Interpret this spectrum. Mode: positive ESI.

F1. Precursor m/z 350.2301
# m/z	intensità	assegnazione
350.229	100	C18H33NNaO4+ precursor
250.141	12	C12H21NNaO3+
194.115	6	C9H17NNaO2+
251.144	2
295.226	2	C18H31O3+ (H2NNaO lost)
85.102	1	C6H13+
113.096	1	C7H13O+
90.977	1
283.089	1
277.215	1
What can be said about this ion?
Ion formula C18H33NNaO4+; adduct and structure open. This scan alone may not settle the call. Confidence 0.94. It comes off at 3.7 min.

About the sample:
Mass spectrometer: Q Exactive
Study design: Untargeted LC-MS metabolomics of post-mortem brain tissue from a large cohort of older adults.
This injection: run type: blank
Data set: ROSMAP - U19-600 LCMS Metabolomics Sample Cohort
